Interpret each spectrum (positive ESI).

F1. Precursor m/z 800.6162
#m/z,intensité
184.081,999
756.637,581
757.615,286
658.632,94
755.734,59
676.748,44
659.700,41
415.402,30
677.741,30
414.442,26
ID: Tentative composition C45H87NO8P+. RT 21.7 min.

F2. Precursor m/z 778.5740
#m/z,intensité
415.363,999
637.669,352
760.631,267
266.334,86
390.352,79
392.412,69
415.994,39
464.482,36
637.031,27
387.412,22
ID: Tentative composition C45H81NO7P+. A better scan would help confirm this. RT 21.8 min.

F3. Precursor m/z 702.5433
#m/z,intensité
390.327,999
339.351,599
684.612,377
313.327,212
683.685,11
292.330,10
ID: Tentative composition C39H77NO7P+. A better scan would help confirm this. RT 21.8 min.

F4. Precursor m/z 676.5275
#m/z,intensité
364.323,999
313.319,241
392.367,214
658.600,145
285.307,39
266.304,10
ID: Tentative composition C37H75NO7P+. A better scan would help confirm this. RT 21.8 min.

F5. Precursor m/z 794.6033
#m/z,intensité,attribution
735.530,999,C41H77NaO7P+
146.982,907,C2H5NaO4P+
589.555,650,
611.537,387,C39H72NaO3+
184.073,293,
653.549,268,
97.101,228,C7H13+
111.117,132,C8H15+
794.603,118,C44H86NNaO7P+ precursor
164.008,72,C2H8NNaO4P+
ID: Tentatively the lipid PC O-36:2 (C44H86NO7P, [M+Na]+). RT 21.8 min.

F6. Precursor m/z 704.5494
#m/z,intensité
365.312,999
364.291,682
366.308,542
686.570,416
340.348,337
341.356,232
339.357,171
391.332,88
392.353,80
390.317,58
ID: Tentative composition C39H77NO7P+. The selected precursor is its M+2 isotope peak. RT 21.9 min.

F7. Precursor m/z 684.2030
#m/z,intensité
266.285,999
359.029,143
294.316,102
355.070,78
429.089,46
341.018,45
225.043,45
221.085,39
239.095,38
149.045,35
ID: Likely siloxane background ion. RT 21.9 min.

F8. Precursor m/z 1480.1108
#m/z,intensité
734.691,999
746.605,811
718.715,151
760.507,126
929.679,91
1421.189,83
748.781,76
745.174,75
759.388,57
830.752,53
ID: Tentative composition C84H157N2O14P2+. Another ion of the same compound would help confirm this. Some main peaks are unassigned, so the spectrum may be mixed. RT 22.1 min.

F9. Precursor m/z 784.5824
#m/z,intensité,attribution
146.982,999,C2H5NaO4P+
601.518,501,C37H70NaO4+
579.536,432,C37H71O4+
725.510,225,C39H75NaO8P+
784.584,101,C42H84NNaO8P+ precursor
184.074,45,
441.238,44,C21H39NaO6P+
239.237,19,
469.269,16,
267.269,15,
ID: Tentative composition C42H84NNaO8P+. RT 22.1 min.

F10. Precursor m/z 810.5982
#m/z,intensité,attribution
146.982,999,C2H5NaO4P+
627.533,572,C39H72NaO4+
605.552,424,C39H73O4+
751.526,181,C41H77NaO8P+
810.600,74,C44H86NNaO8P+ precursor
184.074,34,
441.238,20,
467.254,19,
495.284,18,
95.086,18,
ID: Composition C44H86NNaO8P+; not identified further. A better scan would help confirm this. RT 22.1 min.

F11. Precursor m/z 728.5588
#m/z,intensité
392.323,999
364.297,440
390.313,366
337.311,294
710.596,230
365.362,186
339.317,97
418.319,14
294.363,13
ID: Tentative composition C41H79NO7P+. A better scan would help confirm this. RT 22.2 min.

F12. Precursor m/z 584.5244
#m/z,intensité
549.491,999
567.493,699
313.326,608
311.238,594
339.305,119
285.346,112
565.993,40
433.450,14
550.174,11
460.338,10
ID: Tentative composition C35H70NO5+. RT 22.3 min.

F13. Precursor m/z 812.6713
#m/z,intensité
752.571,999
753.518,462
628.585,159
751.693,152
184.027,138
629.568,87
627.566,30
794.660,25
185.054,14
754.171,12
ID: Tentative composition C47H92N2O6P+. The selected precursor is its M+1 isotope peak. RT 22.3 min.

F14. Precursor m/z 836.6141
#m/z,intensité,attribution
146.982,999,C2H5NaO4P+
653.548,675,
631.567,410,C41H75O4+
184.074,206,
777.541,170,C43H79NaO8P+
652.592,93,
836.617,62,C46H88NNaO8P+ precursor
467.254,40,C23H41NaO6P+
776.584,27,
651.590,27,
ID: C46H88NNaO8P+; most likely C46H88NO8P as [M+Na]+. No structure assigned. A better scan would help confirm this. RT 22.4 min.

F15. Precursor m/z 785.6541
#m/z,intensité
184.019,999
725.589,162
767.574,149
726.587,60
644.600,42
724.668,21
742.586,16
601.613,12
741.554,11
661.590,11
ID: Tentative composition C45H90N2O6P+. A better scan would help confirm this. RT 22.4 min.

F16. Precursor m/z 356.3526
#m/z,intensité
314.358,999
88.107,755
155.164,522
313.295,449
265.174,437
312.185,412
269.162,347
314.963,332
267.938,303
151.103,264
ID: Tentative composition C22H46NO2+. Some main peaks are unassigned, so the spectrum may be mixed. RT 22.4 min.

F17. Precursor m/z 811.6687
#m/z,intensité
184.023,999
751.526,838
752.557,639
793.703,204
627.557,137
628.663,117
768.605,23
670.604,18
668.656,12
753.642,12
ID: Tentative composition C47H92N2O6P+. A better scan would help confirm this. Some main peaks are unassigned, so the spectrum may be mixed. RT 22.5 min.

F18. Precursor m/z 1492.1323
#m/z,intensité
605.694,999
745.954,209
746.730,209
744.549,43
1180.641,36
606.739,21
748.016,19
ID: Composition C82H161N2O16P2+; not identified further. Another ion of the same compound would help confirm this. Some main peaks are unassigned, so the spectrum may be mixed. RT 22.5 min.

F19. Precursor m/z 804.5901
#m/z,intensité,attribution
392.355,999,
746.526,860,C44H75O7P+•
413.363,484,C25H49O4+
605.696,220,
184.044,167,
786.672,161,
745.429,107,
294.349,41,
663.623,35,
185.078,27,
ID: Composition C47H83NO7P+; not identified further. Likely class: Glycerophospholipids. A better scan would help confirm this. RT 22.5 min.

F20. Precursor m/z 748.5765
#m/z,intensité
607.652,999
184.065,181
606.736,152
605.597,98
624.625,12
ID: Tentative composition C41H81NO8P+. The selected precursor is its M+2 isotope peak. RT 22.6 min.

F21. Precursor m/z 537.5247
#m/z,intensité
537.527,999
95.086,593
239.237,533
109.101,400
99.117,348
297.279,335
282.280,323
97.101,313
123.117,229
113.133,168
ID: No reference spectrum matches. Formula candidates: C35H69O3+ (score 0.78, explains 86%). The first would be C35H68O3 as [M+H]+. Assuming C35H69O3+: assigned ions: 297.279 C19H37O2+, 239.237 C16H31O+, 123.117 C9H15+, 113.133 C8H17+, 109.101 C8H13+, 99.117 C7H15+, 97.101 C7H13+, 95.086 C7H11+. RT 22.6 min.

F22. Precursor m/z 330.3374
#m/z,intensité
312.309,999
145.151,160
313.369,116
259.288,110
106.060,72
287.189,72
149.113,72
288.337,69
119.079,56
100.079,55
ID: Tentative composition C20H44NO2+. Some main peaks are unassigned, so the spectrum may be mixed. RT 22.7 min.

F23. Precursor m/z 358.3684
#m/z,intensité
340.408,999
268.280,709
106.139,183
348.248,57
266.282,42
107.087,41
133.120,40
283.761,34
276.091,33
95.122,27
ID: Tentative composition C22H48NO2+. Some main peaks are unassigned, so the spectrum may be mixed. RT 22.7 min.

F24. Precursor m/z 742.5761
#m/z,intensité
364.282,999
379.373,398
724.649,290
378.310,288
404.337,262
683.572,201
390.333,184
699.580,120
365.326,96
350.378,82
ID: Tentative composition C42H81NO7P+. A better scan would help confirm this. RT 22.7 min.

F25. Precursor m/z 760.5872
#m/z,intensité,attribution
619.559,999,
184.045,418,
605.623,103,C41H81O2+
620.197,24,
661.662,11,
662.671,11,
ID: Tentative composition C42H83NO8P+. RT 22.8 min.

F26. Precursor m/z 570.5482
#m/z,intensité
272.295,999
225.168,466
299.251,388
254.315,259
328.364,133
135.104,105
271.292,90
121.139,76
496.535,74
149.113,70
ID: Tentative composition C35H72NO4+. A better scan would help confirm this. Some main peaks are unassigned, so the spectrum may be mixed. RT 22.8 min.

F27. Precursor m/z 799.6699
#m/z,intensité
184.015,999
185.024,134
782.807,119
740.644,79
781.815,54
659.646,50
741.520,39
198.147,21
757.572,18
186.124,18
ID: Tentative composition C46H92N2O6P+. A better scan would help confirm this. RT 22.8 min.

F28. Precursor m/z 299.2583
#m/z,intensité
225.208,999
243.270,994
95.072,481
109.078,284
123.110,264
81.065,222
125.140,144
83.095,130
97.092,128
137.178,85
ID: Composition C18H35O3+; not identified further. A better scan would help confirm this. Some main peaks are unassigned, so the spectrum may be mixed. RT 22.9 min.

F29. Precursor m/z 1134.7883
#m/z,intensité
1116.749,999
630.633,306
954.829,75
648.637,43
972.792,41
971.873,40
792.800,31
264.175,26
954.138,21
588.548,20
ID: Tentative composition C60H112NO18+. A better scan would help confirm this. RT 22.9 min.

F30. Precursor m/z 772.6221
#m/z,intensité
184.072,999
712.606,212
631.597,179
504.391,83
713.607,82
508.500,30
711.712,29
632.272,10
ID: Tentative composition C44H87NO7P+. RT 22.9 min.

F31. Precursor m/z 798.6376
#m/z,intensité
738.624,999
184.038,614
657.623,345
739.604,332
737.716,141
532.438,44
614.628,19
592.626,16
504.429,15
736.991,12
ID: Composition C46H89NO7P+; not identified further. A better scan would help confirm this. RT 22.9 min.

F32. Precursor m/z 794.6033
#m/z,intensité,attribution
146.982,999,C2H5NaO4P+
735.532,901,C41H77NaO7P+
307.300,262,C21H39O+
589.557,198,C39H73O3+
611.539,168,
794.605,133,C44H86NNaO7P+ precursor
653.549,121,
164.009,90,C2H8NNaO4P+
631.567,52,C41H75O4+
95.086,51,C7H11+
ID: Tentatively the lipid PC O-36:2 (C44H86NO7P, [M+Na]+). RT 22.9 min.

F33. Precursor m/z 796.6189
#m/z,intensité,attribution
737.548,999,C41H79NaO7P+
146.982,603,C2H5NaO4P+
591.573,487,C39H75O3+
613.555,217,
796.621,136,C44H88NNaO7P+ precursor
736.535,26,
97.101,12,
99.117,12,
184.074,11,
293.285,11,
ID: Tentative composition C44H88NNaO7P+. RT 23.0 min.

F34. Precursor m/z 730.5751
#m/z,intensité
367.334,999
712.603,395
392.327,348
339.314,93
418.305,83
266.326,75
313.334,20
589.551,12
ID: Tentative composition C41H81NO7P+. A better scan would help confirm this. RT 23.0 min.

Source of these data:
Source: Homo sapiens
Acquired on: LTQ Orbitrap Velos
Time: 48 h
Strain: HEK293T
Treatment: viral protein N plasmid
Material: cells
Dataset: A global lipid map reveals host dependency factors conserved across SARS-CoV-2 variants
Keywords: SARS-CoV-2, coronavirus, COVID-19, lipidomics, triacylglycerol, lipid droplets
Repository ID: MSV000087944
